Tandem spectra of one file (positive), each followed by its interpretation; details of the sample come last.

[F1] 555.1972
117.961 [19] = C2NO3S+
140.951 [14]
255.117 [12]
262.929 [13]
279.094 [18]
287.036 [12]
291.155 [12]
323.080 [19]
335.186 [17]
347.189 [20]
375.178 [17]
397.787 [21]
422.971 [13]
427.117 [25]
461.087 [15]
499.231 [17]
537.211 [13]
555.204 [100] = C29H32N4NaO4S+ (precursor)
[M+Na]+ of C29H32N4O4S; probably CSCCC(NC(=O)C1Cc2c([nH]c3ccccc23)C2c3ccccc3C(=O)N12)C(=O)NCC1CCCO1 or a near isomer. Another ion of the same compound would help confirm this. It comes off at 4.9 min.

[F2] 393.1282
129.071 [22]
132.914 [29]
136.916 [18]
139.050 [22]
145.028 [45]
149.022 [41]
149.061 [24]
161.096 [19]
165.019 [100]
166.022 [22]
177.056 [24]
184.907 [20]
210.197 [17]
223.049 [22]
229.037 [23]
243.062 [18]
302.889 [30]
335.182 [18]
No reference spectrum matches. Candidate ion formulas, none certain: C18H21N2O8+ (72% of fragment height). It comes off at 5.5 min.

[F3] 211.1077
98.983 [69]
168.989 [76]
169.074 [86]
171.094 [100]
Ion formula probably C8H20O4P+. Much of the strong signal is not assigned to this ion. It comes off at 5.8 min.

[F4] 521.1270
146.060 [27] = C9H8NO+
167.088 [29] = C13H11+
171.826 [27]
174.077 [34] = C7H12NO4+
175.090 [28]
181.143 [27]
197.067 [100]
197.089 [27]
198.063 [26]
204.068 [49] = C11H10NO3+
226.044 [55]
260.081 [32]
265.044 [27]
265.138 [29]
320.059 [44]
453.143 [32]
469.120 [28]
521.128 [85] = C28H22N2NaO7+ (precursor)
Ion formula probably C28H22N2NaO7+. Another ion of the same compound would help confirm this. It comes off at 4.6 min.

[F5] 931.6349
171.069 [43]
197.094 [14] = C12H14NaO+
259.100 [15]
283.267 [17] = C18H35O2+
292.954 [15]
323.105 [14]
344.790 [14]
345.197 [14]
363.216 [16]
365.188 [43]
409.197 [15]
452.317 [16]
465.221 [17]
477.320 [100]
478.325 [37]
479.329 [14]
700.394 [14]
929.665 [18]
Likely formula C26H46O6 ([2M+Na]+, ion C52H92NaO12+). Another ion of the same compound would help confirm this. It comes off at 8.0 min.

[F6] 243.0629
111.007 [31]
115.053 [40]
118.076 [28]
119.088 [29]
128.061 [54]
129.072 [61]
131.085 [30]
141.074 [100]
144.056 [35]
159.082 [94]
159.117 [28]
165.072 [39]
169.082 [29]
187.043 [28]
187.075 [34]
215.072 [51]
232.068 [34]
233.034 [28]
Ion formula probably C14H11O4+. Much of the strong signal is not assigned to this ion. It comes off at 4.4 min.

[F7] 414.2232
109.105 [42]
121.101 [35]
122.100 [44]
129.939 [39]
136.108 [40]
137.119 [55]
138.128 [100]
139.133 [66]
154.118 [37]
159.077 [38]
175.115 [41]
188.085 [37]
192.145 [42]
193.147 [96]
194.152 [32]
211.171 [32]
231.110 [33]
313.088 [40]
Tentatively CCc1cc(=O)oc2c(C)c(OC(C)C(=O)N3CCC4(O)CCCCC4C3)ccc12 or a related isomer (C24H31NO5, [M+H]+). Much of the strong signal is not assigned to this ion. It comes off at 4.8 min.

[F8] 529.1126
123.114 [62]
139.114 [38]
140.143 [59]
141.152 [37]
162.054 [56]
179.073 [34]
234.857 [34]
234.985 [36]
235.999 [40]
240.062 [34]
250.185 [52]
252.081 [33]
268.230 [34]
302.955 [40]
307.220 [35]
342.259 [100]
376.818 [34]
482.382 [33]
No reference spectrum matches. No confident formula. By mass alone: 140.143 C9H18N+, 139.114 C9H15O+. It comes off at 4.8 min.

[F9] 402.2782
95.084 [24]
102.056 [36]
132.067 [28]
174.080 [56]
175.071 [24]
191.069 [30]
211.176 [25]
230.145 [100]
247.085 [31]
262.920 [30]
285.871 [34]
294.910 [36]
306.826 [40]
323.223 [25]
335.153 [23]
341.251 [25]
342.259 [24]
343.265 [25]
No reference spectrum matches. No confident formula. Precursor loses C2H4O2 to 342.259. By mass alone: 102.056 C4H8NO2+. It comes off at 5.1 min.

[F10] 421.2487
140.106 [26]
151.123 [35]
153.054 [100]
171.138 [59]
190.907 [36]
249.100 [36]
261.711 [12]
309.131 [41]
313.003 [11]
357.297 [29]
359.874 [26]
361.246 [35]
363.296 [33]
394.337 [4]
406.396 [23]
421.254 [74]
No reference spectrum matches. Candidate ion formulas, none certain: C26H33N2O3+ (49% of fragment height). It comes off at 7.1 min.

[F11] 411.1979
112.075 [30]
163.108 [42] = C6H15N2O3+
174.966 [31]
181.012 [36]
183.090 [48]
185.111 [49]
211.086 [34] = C13H11N2O+
211.120 [44] = C9H15N4O2+
212.898 [42]
237.101 [33]
239.082 [34] = C14H11N2O2+
239.134 [31]
250.179 [35]
254.132 [77] = C15H16N3O+
255.136 [94]
277.792 [43]
282.124 [100] = C16H16N3O2+
329.045 [35]
Tentatively CC(C(=O)NCC1CCCO1)N1C(=O)N2CCc3c([nH]c4ccccc34)C2(C)C1=O or a related isomer (C22H26N4O4, [M+H]+). Likely class: Carboxylic acids and derivatives. It comes off at 4.8 min.
Structure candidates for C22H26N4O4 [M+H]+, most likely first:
- CC(C(=O)NCC1CCCO1)N1C(=O)N2CCc3c([nH]c4ccccc34)C2(C)C1=O: 0.60
- not listed: 0.40

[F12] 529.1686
117.838 [9]
144.083 [9] = C10H10N+
149.116 [8] = C7H17O3+
158.082 [7] = C7H12NO3+
179.044 [8] = C8H7N2O3+
180.020 [8] = C9H7ClNO+
193.991 [7]
215.023 [9]
217.087 [100] = C13H13O3+
218.093 [26]
219.091 [9]
245.084 [26]
246.087 [17]
330.893 [8]
331.107 [7]
359.078 [8] = C18H16ClN2O4+
387.212 [9] = C25H27N2O2+
452.398 [11]
[M+H]+ of C27H29ClN2O7; probably CCC(NC(=O)Cc1c(C)c2ccc(OC)c(C)c2oc1=O)C(=O)NC(Cc1ccc(Cl)cc1)C(=O)O or a near isomer. Likely class: Carboxylic acids and derivatives. It comes off at 5.2 min.
Structure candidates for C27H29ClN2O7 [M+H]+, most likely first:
- CCC(NC(=O)Cc1c(C)c2ccc(OC)c(C)c2oc1=O)C(=O)NC(Cc1ccc(Cl)cc1)C(=O)O: 0.79
- not listed: 0.21

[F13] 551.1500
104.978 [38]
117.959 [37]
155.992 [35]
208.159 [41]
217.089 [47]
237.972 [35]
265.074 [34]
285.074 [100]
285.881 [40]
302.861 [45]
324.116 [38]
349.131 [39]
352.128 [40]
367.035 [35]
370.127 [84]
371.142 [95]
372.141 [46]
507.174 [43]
[M+Na]+ of C27H29ClN2O7; probably CCC(NC(=O)Cc1c(C)c2ccc(OC)c(C)c2oc1=O)C(=O)NC(Cc1ccc(Cl)cc1)C(=O)O or a near isomer. Another ion of the same compound would help confirm this. It comes off at 5.2 min.

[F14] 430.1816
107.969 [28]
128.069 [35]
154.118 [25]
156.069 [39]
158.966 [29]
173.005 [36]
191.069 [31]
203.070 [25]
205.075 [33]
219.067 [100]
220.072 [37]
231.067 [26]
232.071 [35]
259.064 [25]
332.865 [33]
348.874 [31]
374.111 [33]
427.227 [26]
The ion is C23H28NO7+. A better scan would help confirm this. It comes off at 4.9 min.

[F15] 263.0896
95.049 [20] = C6H7O+
97.029 [13] = C5H5O2+
101.948 [11]
107.051 [11] = C7H7O+
110.036 [22]
111.044 [100] = C6H7O2+
112.047 [15]
117.066 [11]
123.046 [27] = C7H7O2+
124.051 [33]
125.059 [20] = C7H9O2+
139.039 [31] = C7H7O3+
139.061 [14]
140.048 [37]
182.001 [14]
231.035 [12]
243.074 [11]
261.138 [11]
Tentatively violaceol-II, Cc1cc(O)c(Oc2cc(C)cc(O)c2O)c(O)c1 or a related isomer (C14H14O5, [M+H]+). Likely class: Benzene and substituted derivatives. It comes off at 4.1 min.
Structure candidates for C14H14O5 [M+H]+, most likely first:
- violaceol i, Cc1cc(O)c(O)c(Oc2cc(C)cc(O)c2O)c1: 0.08
- violaceol-II, Cc1cc(O)c(Oc2cc(C)cc(O)c2O)c(O)c1: 0.07
- not listed: 0.85

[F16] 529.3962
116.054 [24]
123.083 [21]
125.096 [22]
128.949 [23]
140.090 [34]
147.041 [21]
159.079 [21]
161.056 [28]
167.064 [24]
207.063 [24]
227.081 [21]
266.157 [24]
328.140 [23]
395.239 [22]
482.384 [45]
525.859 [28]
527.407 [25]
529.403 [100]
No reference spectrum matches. No confident formula. By mass alone: 123.083 C8H11O+. It comes off at 7.8 min.

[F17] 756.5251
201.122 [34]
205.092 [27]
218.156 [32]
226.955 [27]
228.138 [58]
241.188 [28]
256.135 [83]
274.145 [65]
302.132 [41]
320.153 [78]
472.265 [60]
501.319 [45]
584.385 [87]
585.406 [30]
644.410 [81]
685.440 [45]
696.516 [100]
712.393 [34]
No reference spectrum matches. Candidate ion formulas, none certain: C41H74NO11+ (88% of fragment height). It comes off at 8.6 min.

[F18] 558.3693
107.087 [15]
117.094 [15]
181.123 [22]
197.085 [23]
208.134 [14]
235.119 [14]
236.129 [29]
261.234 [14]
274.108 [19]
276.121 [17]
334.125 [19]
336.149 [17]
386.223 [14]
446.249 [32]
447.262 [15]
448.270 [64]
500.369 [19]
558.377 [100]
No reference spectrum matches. Candidate ion formulas, none certain: C33H53NO4P+ (96% of fragment height). By mass alone: 107.087 C8H11+. It comes off at 7.9 min.

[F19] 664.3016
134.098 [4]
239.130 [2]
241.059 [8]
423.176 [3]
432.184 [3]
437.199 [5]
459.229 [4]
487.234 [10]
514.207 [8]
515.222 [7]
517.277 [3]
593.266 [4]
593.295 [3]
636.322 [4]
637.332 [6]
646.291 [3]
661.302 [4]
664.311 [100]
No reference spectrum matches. Candidate ion formulas, none certain: C33H46NO13+ (84% of fragment height). Precursor loses H2O to 646.291. It comes off at 5.4 min.

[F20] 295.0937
104.061 [15]
135.956 [11]
137.025 [29] = C7H5O3+
166.076 [12]
169.100 [14]
178.078 [26]
182.072 [20]
183.829 [6]
188.833 [13]
199.769 [11]
205.780 [16]
217.115 [10]
226.068 [14]
238.055 [16]
253.087 [100] = C16H13O3+ (C2H2O lost)
254.085 [16]
293.312 [8]
Tentatively 7-Acetoxy-2-methylisoflavone, CC(=O)Oc1ccc2c(=O)c(-c3ccccc3)c(C)oc2c1 or a related isomer (C18H14O4, [M+H]+). It comes off at 5.3 min.
Structure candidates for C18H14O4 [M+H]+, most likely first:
- 7-Acetoxy-2-methylisoflavone, CC(=O)Oc1ccc2c(=O)c(-c3ccccc3)c(C)oc2c1: 0.36
- not listed: 0.64

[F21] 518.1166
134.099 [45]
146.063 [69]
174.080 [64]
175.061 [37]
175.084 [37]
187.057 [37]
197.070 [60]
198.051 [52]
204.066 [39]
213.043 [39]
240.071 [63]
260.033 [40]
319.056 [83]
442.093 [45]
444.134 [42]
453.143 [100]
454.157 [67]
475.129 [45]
Ion formula probably C29H21NNaO7+. Another ion of the same compound would help confirm this. It comes off at 4.7 min.

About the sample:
MS platform: maXis
Preparation in this study: Compounds diluted from 10 mM DMSO stock to 10 µM in methanol; Kinetex C18 column, 7 min water-acetonitrile gradient with 0.1% formic acid; maXis qTOF, positive ESI, data-dependent MS/MS.
Material: natural product library compound MLS001140964
Run type: standard
Method: Bruker maXis qTOF, positive ESI, C18 reversed phase LC-MS/MS
Title: NIH Natural Products Library
Repository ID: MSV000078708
